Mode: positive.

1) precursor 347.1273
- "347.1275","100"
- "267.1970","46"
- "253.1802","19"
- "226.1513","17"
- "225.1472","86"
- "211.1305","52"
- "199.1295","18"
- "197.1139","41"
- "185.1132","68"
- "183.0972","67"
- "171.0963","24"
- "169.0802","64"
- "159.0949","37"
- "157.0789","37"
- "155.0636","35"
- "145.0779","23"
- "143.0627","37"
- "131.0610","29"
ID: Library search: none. No confident formula. Losses from the precursor: C6H8O6 to 171.0963. tR 327 s.

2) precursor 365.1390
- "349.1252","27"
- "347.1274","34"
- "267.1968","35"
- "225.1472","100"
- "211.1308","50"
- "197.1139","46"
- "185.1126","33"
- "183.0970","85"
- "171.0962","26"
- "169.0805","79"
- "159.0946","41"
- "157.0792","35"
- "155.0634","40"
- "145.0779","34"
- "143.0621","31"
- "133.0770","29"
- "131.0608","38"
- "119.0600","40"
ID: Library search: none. Ranked ion formulas (unconfirmed): C14H25N2O7S+ 0.37. Losses from the precursor: H2O to 347.1274. tR 328 s.

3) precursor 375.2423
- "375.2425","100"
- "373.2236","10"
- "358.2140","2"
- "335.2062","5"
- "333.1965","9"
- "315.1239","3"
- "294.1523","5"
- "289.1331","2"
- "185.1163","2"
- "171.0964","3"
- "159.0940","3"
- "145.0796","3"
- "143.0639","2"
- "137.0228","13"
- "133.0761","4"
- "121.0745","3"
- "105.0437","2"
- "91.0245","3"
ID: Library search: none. Ranked ion formulas (unconfirmed): C17H35N4O3S+ 0.37. Losses from the precursor: NH3 to 358.2140, C3H6 to 333.1965. tR 341 s.

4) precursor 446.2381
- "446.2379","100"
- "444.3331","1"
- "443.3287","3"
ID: Ion formula probably C25H36NO4S+. tR 343 s.

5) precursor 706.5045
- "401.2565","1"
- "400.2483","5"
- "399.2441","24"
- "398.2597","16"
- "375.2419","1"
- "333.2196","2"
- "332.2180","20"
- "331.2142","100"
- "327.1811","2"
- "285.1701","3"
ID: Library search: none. Ranked ion formulas (unconfirmed): C37H73NO9P+ 0.21. tR 347 s.

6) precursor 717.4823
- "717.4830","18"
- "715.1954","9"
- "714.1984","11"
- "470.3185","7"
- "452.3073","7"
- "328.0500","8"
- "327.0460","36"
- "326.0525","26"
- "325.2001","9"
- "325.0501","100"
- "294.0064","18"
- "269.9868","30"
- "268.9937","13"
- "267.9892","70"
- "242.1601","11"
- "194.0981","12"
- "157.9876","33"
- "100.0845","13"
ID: The ion is C39H65N4O8+. Another ion of the same compound would help confirm this. tR 363 s.

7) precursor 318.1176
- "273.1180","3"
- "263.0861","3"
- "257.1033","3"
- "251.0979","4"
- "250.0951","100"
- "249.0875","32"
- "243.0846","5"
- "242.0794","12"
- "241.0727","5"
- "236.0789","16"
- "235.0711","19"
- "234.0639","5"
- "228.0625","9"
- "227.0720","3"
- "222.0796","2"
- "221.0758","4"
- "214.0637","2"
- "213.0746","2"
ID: Reads as metal adduct ion. tR 425 s.

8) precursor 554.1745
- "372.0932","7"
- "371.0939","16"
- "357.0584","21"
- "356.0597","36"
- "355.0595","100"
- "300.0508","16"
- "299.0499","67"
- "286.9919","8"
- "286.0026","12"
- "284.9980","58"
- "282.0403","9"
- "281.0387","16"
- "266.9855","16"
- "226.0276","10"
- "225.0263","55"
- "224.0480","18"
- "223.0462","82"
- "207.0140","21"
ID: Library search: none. Ranked ion formulas (unconfirmed): C21H32NO16+ 0.32. tR 432 s.

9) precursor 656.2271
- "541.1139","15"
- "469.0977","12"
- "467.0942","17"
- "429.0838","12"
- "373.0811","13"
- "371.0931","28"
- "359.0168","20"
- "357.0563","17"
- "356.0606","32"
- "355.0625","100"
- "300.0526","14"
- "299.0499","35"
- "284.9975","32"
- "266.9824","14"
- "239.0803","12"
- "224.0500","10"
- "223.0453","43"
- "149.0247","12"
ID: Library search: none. Ranked ion formulas (unconfirmed): C29H38NO16+ 0.14. tR 470 s.

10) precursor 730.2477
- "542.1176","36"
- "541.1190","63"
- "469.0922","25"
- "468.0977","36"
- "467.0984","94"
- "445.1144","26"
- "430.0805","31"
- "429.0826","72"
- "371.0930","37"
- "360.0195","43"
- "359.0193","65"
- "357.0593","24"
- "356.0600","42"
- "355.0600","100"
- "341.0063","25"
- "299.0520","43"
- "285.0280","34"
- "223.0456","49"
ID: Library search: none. Ranked ion formulas (unconfirmed): C28H44NO21+ 0.11. tR 502 s.

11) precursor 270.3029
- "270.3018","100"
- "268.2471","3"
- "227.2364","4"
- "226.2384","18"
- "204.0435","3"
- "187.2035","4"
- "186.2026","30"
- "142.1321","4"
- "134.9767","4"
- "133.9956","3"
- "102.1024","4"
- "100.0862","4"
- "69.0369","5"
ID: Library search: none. No confident formula. tR 664 s.

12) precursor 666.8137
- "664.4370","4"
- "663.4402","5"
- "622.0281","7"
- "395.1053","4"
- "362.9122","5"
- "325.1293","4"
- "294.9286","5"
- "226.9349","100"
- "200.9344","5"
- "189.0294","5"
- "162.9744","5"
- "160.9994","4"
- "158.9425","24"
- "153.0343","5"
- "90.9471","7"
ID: Reads as inorganic or metal-containing ion. tR 693 s.

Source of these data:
Source: Cyanobacteria
Mass spectrometer: maXis
Method: C18 reversed phase, ESI, maXis Q-TOF
Study: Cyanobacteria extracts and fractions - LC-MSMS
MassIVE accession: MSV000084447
